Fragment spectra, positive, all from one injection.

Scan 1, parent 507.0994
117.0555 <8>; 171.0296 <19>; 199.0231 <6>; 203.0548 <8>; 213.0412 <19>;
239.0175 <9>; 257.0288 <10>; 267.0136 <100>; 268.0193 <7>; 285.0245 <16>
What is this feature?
C19H23O16+; most likely C19H22O16 as [M+H]+. No structure assigned. (p = 0.82). Elutes at 2.8 min.
Assigned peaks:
- m/z 117.0555 C5H9O3+
- m/z 171.0296 C7H7O5+
- m/z 203.0548 C8H11O6+
- m/z 213.0412 C9H9O6+
- m/z 257.0288 C10H9O8+
- m/z 267.0136 C11H7O8+
- m/z 285.0245 C11H9O9+

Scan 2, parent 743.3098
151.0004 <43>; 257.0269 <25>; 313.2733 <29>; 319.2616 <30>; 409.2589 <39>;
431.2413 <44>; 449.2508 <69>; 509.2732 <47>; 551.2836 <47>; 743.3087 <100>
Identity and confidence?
C33H52NaO17+; most likely C33H52O17 as [M+Na]+. No structure assigned. Another ion of the same compound would help confirm this. (p = 0.81). Elutes at 8.0 min.
Assigned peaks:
- m/z 151.0004 C5H4NaO4+
- m/z 257.0269 C8H10NaO8+
- m/z 313.2733 C19H37O3+
- m/z 319.2616 C19H36NaO2+
- m/z 431.2413 C23H36NaO6+
- m/z 449.2508 C23H38NaO7+
- m/z 743.3087 precursor

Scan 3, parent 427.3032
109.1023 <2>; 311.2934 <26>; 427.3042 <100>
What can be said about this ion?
Ion formula C22H44NaO6+; adduct and structure open. Another ion of the same compound would help confirm this. Elutes at 8.1 min.

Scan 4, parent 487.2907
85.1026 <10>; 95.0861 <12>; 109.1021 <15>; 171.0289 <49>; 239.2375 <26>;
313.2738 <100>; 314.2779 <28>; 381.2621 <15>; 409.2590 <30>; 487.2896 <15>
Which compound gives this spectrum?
Fragments with one fitting formula: 109.1021 C8H13+, 95.0861 C7H11+. Elutes at 8.2 min.

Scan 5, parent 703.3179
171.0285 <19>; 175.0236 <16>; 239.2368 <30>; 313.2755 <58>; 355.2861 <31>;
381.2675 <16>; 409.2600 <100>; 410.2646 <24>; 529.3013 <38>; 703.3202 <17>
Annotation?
Best ion formula, uncertain: C33H51O16+. (p = 0.69). Elutes at 8.3 min.
Assigned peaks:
- m/z 171.0285 C7H7O5+
- m/z 175.0236 C6H7O6+
- m/z 239.2368 C16H31O+
- m/z 313.2755 C19H37O3+
- m/z 355.2861 C21H39O4+
- m/z 381.2675 C22H37O5+
- m/z 409.2600 C23H37O6+
- m/z 529.3013 C27H45O10+
- m/z 703.3202 precursor

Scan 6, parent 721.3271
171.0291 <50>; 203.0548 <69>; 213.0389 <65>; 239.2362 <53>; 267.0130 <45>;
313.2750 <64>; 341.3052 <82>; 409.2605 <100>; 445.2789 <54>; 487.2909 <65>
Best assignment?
C33H53O17+; most likely C33H52O17 as [M+H]+. No structure assigned. (p = 0.87). Elutes at 8.3 min.
Assigned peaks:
- m/z 171.0291 C7H7O5+
- m/z 203.0548 C8H11O6+
- m/z 213.0389 C9H9O6+
- m/z 267.0130 C11H7O8+
- m/z 313.2750 C19H37O3+
- m/z 341.3052 C21H41O3+
- m/z 409.2605 C23H37O6+
- m/z 445.2789 C23H41O8+
- m/z 487.2909 C25H43O9+

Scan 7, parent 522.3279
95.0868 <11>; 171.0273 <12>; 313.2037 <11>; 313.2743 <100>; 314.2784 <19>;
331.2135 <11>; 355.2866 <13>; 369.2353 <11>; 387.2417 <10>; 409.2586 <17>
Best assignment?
Fragments with one fitting formula: 95.0868 C7H11+. Elutes at 8.3 min.

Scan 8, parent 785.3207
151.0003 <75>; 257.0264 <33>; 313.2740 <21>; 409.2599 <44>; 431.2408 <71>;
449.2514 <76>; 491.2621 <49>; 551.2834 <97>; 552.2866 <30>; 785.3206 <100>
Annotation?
[M+Na]+ of C35H54O18; a weak lead is CCCCCCCCCCCCCCCC(=O)OCC(COC(=O)C(OC(C)=O)C(OC(C)=O)C(=O)O)OC(=O)C(OC(C)=O)C(OC(C)=O)C(=O)O or something close to it. (p = 0.51). Elutes at 8.3 min.
Candidates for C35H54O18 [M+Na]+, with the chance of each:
- CCCCCCCCCCCCCCCC(=O)OCC(COC(=O)C(OC(C)=O)C(OC(C)=O)C(=O)O)OC(=O)C(OC(C)=O)C(OC(C)=O)C(=O)O 51%
- none of these 49%
Assigned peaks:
- m/z 151.0003 C5H4NaO4+
- m/z 257.0264 C8H10NaO8+
- m/z 313.2740 C19H37O3+
- m/z 449.2514 C23H38NaO7+
- m/z 491.2621 C25H40NaO8+
- m/z 551.2834 C27H44NaO10+
- m/z 785.3206 precursor

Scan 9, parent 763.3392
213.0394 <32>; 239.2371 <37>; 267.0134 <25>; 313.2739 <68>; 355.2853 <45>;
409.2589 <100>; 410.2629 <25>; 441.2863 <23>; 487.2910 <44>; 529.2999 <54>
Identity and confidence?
[M+H]+ of C35H54O18; a weak lead is CCCCCCCCCCCCCCCC(=O)OCC(COC(=O)C(OC(C)=O)C(OC(C)=O)C(=O)O)OC(=O)C(OC(C)=O)C(OC(C)=O)C(=O)O or something close to it. (p = 0.56). Elutes at 8.3 min.
Candidates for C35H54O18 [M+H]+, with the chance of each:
- CCCCCCCCCCCCCCCC(=O)OCC(COC(=O)C(OC(C)=O)C(OC(C)=O)C(=O)O)OC(=O)C(OC(C)=O)C(OC(C)=O)C(=O)O 56%
- none of these 44%
Assigned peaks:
- m/z 213.0394 C9H9O6+
- m/z 239.2371 C16H31O+
- m/z 267.0134 C11H7O8+
- m/z 313.2739 C19H37O3+
- m/z 355.2853 C21H39O4+
- m/z 409.2589 C23H37O6+
- m/z 441.2863 C24H41O7+
- m/z 487.2910 C25H43O9+
- m/z 529.2999 C27H45O10+

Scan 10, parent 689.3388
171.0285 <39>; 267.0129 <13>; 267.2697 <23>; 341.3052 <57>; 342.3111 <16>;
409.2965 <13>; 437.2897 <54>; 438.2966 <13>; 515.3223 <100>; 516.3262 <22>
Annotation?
No annotation. Elutes at 8.4 min.

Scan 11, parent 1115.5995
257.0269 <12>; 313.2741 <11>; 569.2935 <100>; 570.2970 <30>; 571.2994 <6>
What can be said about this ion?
Ion formula C54H92NaO22+; adduct and structure open. Another ion of the same compound would help confirm this. Some main peaks are unassigned, so the spectrum may be mixed. Elutes at 8.5 min.

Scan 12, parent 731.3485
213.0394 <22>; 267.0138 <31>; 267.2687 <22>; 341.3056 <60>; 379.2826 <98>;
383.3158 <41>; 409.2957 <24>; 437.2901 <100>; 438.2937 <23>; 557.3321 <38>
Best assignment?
Best ion formula, uncertain: C35H55O16+. (p = 0.65). Elutes at 8.6 min.
Assigned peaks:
- m/z 213.0394 C9H9O6+
- m/z 267.0138 C11H7O8+
- m/z 267.2687 C18H35O+
- m/z 341.3056 C21H41O3+
- m/z 383.3158 C23H43O4+
- m/z 409.2957 C24H41O5+
- m/z 437.2901 C25H41O6+
- m/z 557.3321 C29H49O10+

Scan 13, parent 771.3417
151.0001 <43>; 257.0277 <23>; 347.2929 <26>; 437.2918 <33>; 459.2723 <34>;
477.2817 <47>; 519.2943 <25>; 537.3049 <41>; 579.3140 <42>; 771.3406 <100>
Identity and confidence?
Best ion formula, uncertain: C35H56NaO17+. (p = 0.69). Elutes at 8.6 min.
Assigned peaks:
- m/z 151.0001 C5H4NaO4+
- m/z 257.0277 C8H10NaO8+
- m/z 347.2929 C21H40NaO2+
- m/z 459.2723 C25H40NaO6+
- m/z 477.2817 C25H42NaO7+
- m/z 579.3140 C29H48NaO10+
- m/z 771.3406 precursor

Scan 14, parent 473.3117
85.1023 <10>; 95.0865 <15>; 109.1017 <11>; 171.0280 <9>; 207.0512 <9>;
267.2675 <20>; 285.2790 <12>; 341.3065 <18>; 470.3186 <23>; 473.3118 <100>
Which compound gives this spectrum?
Best ion formula, uncertain: C26H41N4O4+. This spectrum alone may not be enough to confirm it. (p = 0.62). Elutes at 8.6 min.
Candidates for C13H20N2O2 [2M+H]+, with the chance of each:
- N-(4-aminobutyl)-3-(4-hydroxyphenyl)propanimidic acid, NCCCCNC(=O)CCc1ccc(O)cc1 16%
- N-(4-aminobutyl)-3-(2-hydroxyphenyl)propanamide, NCCCCNC(=O)CCc1ccccc1O 11%
- N-(4-aminobutyl)-3-phenoxypropanamide, NCCCCNC(=O)CCOc1ccccc1 8%
- NCCCCNCC1COc2ccccc2O1 3%
- none of these 62%
Assigned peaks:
- m/z 85.1023 C6H13+
- m/z 95.0865 C7H11+
- m/z 109.1017 C8H13+
- m/z 171.0280 C5H5N3O4+•
- m/z 207.0512 C8H7N4O3+
- m/z 285.2790 C18H37O2+
- m/z 473.3118 precursor

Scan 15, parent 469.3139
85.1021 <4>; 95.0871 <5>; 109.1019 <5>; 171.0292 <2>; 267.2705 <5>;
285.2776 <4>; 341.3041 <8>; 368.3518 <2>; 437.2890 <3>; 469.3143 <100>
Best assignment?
Mass differences fit CH4O to 437.2890. Fragments with one fitting formula: 109.1019 C8H13+, 85.1021 C6H13+. Elutes at 8.6 min.

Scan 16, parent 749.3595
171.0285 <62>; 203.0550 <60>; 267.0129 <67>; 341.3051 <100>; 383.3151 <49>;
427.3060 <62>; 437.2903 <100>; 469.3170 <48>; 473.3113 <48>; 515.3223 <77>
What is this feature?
Formula candidates: C35H57O17+, score 0.55. If right, neutral C35H56O17, [M+H]+. Under C35H57O17+: main product ions: 515.3223 C27H47O9+, 473.3113 C25H45O8+, 469.3170 C26H45O7+, 437.2903 C25H41O6+, 427.3060 C24H43O6+, 383.3151 C23H43O4+, 341.3051 C21H41O3+, 267.0129 C11H7O8+, 203.0550 C8H11O6+, 171.0285 C7H7O5+. Elutes at 8.8 min.

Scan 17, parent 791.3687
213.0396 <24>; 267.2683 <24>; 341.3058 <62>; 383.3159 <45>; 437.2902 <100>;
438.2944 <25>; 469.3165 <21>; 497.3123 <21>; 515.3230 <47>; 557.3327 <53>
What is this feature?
[M+H]+ of C37H58O18; a weak lead is CCCCCCCCCCCCCCCCCC(=O)OCC(COC(=O)C(OC(C)=O)C(OC(C)=O)C(=O)O)OC(=O)C(OC(C)=O)C(OC(C)=O)C(=O)O or something close to it. Class: Carboxylic acids and derivatives. (p = 0.55). Elutes at 8.9 min.
Candidates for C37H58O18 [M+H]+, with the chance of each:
- CCCCCCCCCCCCCCCCCC(=O)OCC(COC(=O)C(OC(C)=O)C(OC(C)=O)C(=O)O)OC(=O)C(OC(C)=O)C(OC(C)=O)C(=O)O 55%
- none of these 45%
Assigned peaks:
- m/z 213.0396 C9H9O6+
- m/z 267.2683 C18H35O+
- m/z 341.3058 C21H41O3+
- m/z 383.3159 C23H43O4+
- m/z 437.2902 C25H41O6+
- m/z 469.3165 C26H45O7+
- m/z 497.3123 C27H45O8+
- m/z 515.3230 C27H47O9+
- m/z 557.3327 C29H49O10+

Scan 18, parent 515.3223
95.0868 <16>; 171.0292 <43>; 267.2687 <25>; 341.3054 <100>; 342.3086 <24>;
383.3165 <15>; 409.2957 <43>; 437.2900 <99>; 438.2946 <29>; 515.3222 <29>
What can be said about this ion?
Best ion formula, uncertain: C27H47O9+. (p = 0.67). Elutes at 8.9 min.
Assigned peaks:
- m/z 95.0868 C7H11+
- m/z 171.0292 C7H7O5+
- m/z 267.2687 C18H35O+
- m/z 341.3054 C21H41O3+
- m/z 383.3165 C23H43O4+
- m/z 409.2957 C24H41O5+
- m/z 437.2900 C25H41O6+
- m/z 515.3222 precursor

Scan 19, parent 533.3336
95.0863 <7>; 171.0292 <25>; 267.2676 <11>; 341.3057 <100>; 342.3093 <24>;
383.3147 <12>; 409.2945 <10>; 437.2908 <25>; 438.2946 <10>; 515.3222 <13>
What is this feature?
Best ion formula, uncertain: C27H49O10+. (p = 0.81). Elutes at 8.9 min.
Candidates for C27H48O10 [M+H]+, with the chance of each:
- CCCCCCCCCCCCCCCCCC(=O)OCC(O)COC(=O)CC(O)(CC(=O)O)C(=O)O 21%
- CCCCCCCCCCCCCCCCCC(=O)OCC(CO)OC(=O)CC(O)(CC(=O)O)C(=O)O 12%
- CCCCCCCCCCCCCCCCCC(=O)OCC(O)COC(=O)CC(O)(COC=O)C(=O)O 8%
- CCCCCCCCCCCCCCCCCC(=O)OCC(O)COC(=O)C(O)(CC(=O)O)CC(=O)O 5%
- CCCCCCCCCCCCCCCCCC(=O)OCC(O)COC(=O)CC(O)(CC(=O)O)OC=O 4%
- none of these 50%
Assigned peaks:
- m/z 95.0863 C7H11+
- m/z 171.0292 C7H7O5+
- m/z 267.2676 C18H35O+
- m/z 341.3057 C21H41O3+
- m/z 383.3147 C23H43O4+
- m/z 409.2945 C24H41O5+
- m/z 437.2908 C25H41O6+
- m/z 515.3222 C27H47O9+

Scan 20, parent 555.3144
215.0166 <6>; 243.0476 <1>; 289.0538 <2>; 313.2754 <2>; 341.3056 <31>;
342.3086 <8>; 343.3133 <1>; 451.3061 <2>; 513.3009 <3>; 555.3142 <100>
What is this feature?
Best ion formula, uncertain: C27H48NaO10+. Another ion of the same compound would help confirm this. (p = 0.79). Elutes at 8.9 min.
Assigned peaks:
- m/z 215.0166 C6H8NaO7+
- m/z 243.0476 C8H12NaO7+
- m/z 289.0538 C9H14NaO9+
- m/z 313.2754 C19H37O3+
- m/z 341.3056 C21H41O3+
- m/z 555.3142 precursor

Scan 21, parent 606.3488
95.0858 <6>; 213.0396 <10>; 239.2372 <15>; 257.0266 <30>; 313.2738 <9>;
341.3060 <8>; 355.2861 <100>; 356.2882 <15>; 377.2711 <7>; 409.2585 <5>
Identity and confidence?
C29H52NO12+; most likely C29H48O12 as [M+NH4]+. No structure assigned. Another ion of the same compound would help confirm this. (p = 0.84). Elutes at 9.0 min.
Assigned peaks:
- m/z 95.0858 C7H11+
- m/z 213.0396 C9H9O6+
- m/z 239.2372 C16H31O+
- m/z 313.2738 C19H37O3+
- m/z 341.3060 C21H41O3+
- m/z 355.2861 C21H39O4+
- m/z 377.2711 C23H37O4+
- m/z 409.2585 C23H37O6+

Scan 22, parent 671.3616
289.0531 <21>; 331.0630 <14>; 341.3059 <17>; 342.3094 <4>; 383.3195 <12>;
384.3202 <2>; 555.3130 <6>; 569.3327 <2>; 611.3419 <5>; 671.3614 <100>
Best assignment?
Mass differences fit C2H4O2 to 611.3419. Elutes at 9.0 min.

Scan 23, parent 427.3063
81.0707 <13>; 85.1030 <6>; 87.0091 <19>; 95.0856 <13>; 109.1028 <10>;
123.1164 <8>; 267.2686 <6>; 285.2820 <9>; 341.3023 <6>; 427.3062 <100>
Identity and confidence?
Best ion formula, uncertain: C24H43O6+. This spectrum alone may not be enough to confirm it. (p = 0.57). Elutes at 9.0 min.
Assigned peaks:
- m/z 81.0707 C6H9+
- m/z 87.0091 C3H3O3+
- m/z 95.0856 C7H11+
- m/z 123.1164 C9H15+
- m/z 267.2686 C18H35O+
- m/z 427.3062 precursor

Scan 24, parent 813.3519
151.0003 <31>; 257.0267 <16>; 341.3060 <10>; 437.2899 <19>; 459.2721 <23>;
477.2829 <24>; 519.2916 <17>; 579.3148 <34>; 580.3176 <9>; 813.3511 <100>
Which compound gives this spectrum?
[M+Na]+ of C37H58O18; a weak lead is CCCCCCCCCCCCCCCCCC(=O)OCC(COC(=O)C(OC(C)=O)C(OC(C)=O)C(=O)O)OC(=O)C(OC(C)=O)C(OC(C)=O)C(=O)O or something close to it. (p = 0.56). Elutes at 9.1 min.
Candidates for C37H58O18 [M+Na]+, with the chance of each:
- CCCCCCCCCCCCCCCCCC(=O)OCC(COC(=O)C(OC(C)=O)C(OC(C)=O)C(=O)O)OC(=O)C(OC(C)=O)C(OC(C)=O)C(=O)O 56%
- none of these 44%
Assigned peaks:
- m/z 151.0003 C5H4NaO4+
- m/z 257.0267 C8H10NaO8+
- m/z 341.3060 C21H41O3+
- m/z 459.2721 C25H40NaO6+
- m/z 477.2829 C25H42NaO7+
- m/z 519.2916 C27H44NaO8+
- m/z 813.3511 precursor

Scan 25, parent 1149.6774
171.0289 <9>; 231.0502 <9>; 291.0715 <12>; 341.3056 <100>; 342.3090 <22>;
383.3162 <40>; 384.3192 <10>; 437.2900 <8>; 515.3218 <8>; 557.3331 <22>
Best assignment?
Best ion formula, uncertain: C58H101O22+. (p = 0.54). Elutes at 9.1 min.
Candidates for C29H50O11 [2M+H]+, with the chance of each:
- CCCCCCCCCCCCCCCCCC(=O)OCC(CO)OC(=O)C(OC(C)=O)C(OC(C)=O)C(=O)O 9%
- CCCCCCCCCCCCCCCCCC(=O)OCC(COC(=O)CC(O)(CC(=O)O)C(=O)O)OC(C)=O (in silico) 3%
- none of these 88%
Assigned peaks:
- m/z 171.0289 C7H7O5+
- m/z 231.0502 C9H11O7+
- m/z 291.0715 C11H15O9+
- m/z 341.3056 C21H41O3+
- m/z 383.3162 C23H43O4+
- m/z 437.2900 C25H41O6+
- m/z 515.3218 C27H47O9+

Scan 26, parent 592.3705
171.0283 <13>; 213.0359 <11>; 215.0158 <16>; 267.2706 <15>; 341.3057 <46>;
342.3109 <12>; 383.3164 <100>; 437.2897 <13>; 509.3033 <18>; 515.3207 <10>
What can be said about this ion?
Best ion formula, uncertain: C29H54NO11+. Another ion of the same compound would help confirm this. (p = 0.70). Elutes at 9.2 min.
Assigned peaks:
- m/z 171.0283 C7H7O5+
- m/z 267.2706 C18H35O+
- m/z 341.3057 C21H41O3+
- m/z 383.3164 C23H43O4+
- m/z 509.3033 C27H43NO8+•
- m/z 515.3207 C27H47O9+

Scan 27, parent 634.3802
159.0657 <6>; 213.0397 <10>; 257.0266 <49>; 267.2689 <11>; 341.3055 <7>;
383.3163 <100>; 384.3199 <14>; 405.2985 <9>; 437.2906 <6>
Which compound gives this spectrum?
C31H56NO12+; most likely C31H52O12 as [M+NH4]+. No structure assigned. (p = 0.82). Elutes at 9.5 min.
Candidates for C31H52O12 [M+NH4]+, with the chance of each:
- CCCCCCCCCCCCCCCCCC(=O)OCC(COC(=O)C(OC(C)=O)C(OC(C)=O)C(=O)O)OC(C)=O 45%
- CCCCCCCCCCCCCCCCCC(=O)OCC(COC(C)=O)OC(=O)C(OC(C)=O)C(OC(C)=O)C(=O)O (in silico) 3%
- none of these 52%
Assigned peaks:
- m/z 159.0657 C7H11O4+
- m/z 213.0397 C9H9O6+
- m/z 267.2689 C18H35O+
- m/z 341.3055 C21H41O3+
- m/z 383.3163 C23H43O4+
- m/z 437.2906 C25H41O6+

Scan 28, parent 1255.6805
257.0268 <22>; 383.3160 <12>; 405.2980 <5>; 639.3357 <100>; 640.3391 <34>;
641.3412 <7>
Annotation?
Best ion formula, uncertain: C62H104NaO24+. Another ion of the same compound would help confirm this. Some main peaks are unassigned, so the spectrum may be mixed. Elutes at 9.5 min.

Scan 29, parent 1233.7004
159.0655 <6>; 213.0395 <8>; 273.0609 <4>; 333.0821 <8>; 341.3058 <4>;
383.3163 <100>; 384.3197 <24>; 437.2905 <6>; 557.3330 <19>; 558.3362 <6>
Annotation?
C62H105O24+; most likely C31H52O12 as [2M+H]+. No structure assigned. Another ion of the same compound would help confirm this. (p = 0.76). Elutes at 9.5 min.
Assigned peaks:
- m/z 159.0655 C7H11O4+
- m/z 213.0395 C9H9O6+
- m/z 273.0609 C11H13O8+
- m/z 333.0821 C13H17O10+
- m/z 341.3058 C21H41O3+
- m/z 383.3163 C23H43O4+
- m/z 437.2905 C25H41O6+

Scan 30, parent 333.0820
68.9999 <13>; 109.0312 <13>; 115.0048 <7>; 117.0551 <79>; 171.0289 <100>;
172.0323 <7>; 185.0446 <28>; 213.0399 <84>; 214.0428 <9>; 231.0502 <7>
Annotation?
Mass differences fit C6H10O5 to 171.0289. Fragments with one fitting formula: 117.0551 C5H9O3+. Elutes at 9.5 min.

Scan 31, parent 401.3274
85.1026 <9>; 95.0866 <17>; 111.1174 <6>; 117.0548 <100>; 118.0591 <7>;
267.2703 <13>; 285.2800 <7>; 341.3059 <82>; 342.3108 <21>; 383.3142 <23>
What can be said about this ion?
Best ion formula, uncertain: C23H45O5+. Elutes at 9.6 min.
Assigned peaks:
- m/z 95.0866 C7H11+
- m/z 111.1174 C8H15+
- m/z 117.0548 C5H9O3+
- m/z 267.2703 C18H35O+
- m/z 285.2800 C18H37O2+
- m/z 341.3059 C21H41O3+

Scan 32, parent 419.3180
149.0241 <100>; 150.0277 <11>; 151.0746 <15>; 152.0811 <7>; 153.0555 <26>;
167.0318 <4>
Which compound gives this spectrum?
Best ion formula, uncertain: C26H43O4+. This scan alone may not settle the call. (p = 0.74). Elutes at 10.2 min.
Candidates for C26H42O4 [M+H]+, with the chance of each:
- hexadecyl (E)-3-(4-hydroxy-3-methoxyphenyl)prop-2-enoate, CCCCCCCCCCCCCCCCOC(=O)C=Cc1ccc(O)c(OC)c1 30%
- CCCCCCCCCCCCCC(C)COC(=O)C=Cc1ccc(O)c(OC)c1 (in silico) 3%
- none of these 67%
Assigned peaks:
- m/z 149.0241 C8H5O3+
- m/z 153.0555 C8H9O3+

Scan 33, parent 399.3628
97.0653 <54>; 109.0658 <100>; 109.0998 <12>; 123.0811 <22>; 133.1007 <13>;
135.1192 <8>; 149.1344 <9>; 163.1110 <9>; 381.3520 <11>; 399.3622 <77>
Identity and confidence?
[M+H]+ of C28H46O; best candidate, uncertain: campest-4-en-3-one, CC(C)C(C)CCC(C)C1CCC2C3CCC4=CC(=O)CCC4(C)C3CCC12C. Class: Steroids and steroid derivatives. (p = 0.67). Elutes at 11.0 min.
Candidates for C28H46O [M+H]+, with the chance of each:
- campest-4-en-3-one, CC(C)C(C)CCC(C)C1CCC2C3CCC4=CC(=O)CCC4(C)C3CCC12C 67%
- CCC(C)CCCC(C)C1CCC2C3CCC4=CC(=O)CCC4(C)C3CCC12C 3%
- none of these 30%
Assigned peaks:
- m/z 97.0653 C6H9O+
- m/z 109.0658 C7H9O+
- m/z 123.0811 C8H11O+
- m/z 133.1007 C10H13+
- m/z 381.3520 C28H45+
- m/z 399.3622 precursor

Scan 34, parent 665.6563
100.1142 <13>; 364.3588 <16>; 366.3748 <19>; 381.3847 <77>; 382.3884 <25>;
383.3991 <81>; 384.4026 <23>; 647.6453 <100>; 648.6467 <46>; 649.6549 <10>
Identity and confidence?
Formula candidates: C42H85N2O3+, score 0.94. If right, neutral C42H84N2O3, [M+H]+. Under C42H85N2O3+: main product ions: 647.6453 C42H83N2O2+, 383.3991 C24H51N2O+, 381.3847 C24H49N2O+, 366.3748 C24H48NO+, 364.3588 C24H46NO+. Mass differences fit H2O to 647.6453. Elutes at 11.3 min.

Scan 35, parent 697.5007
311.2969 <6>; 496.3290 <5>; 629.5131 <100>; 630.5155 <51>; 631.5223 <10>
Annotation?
Reads as inorganic or metal-containing ion. (p = 0.80). Elutes at 12.3 min.

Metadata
Source given for the study: food metagenome
Mass spectrometer: maXis
Study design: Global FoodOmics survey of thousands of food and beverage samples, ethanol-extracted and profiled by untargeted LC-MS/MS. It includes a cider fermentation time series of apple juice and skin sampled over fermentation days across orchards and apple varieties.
Sample metadata: extract: ethanol-water; method: C18 reverse phase, positive ESI, maXis Impact HD; material: beverage
Title: GFOP - Food - Plate1-26;28
Tags: Food, Global FoodOmics, GFOP, Beverage
Repository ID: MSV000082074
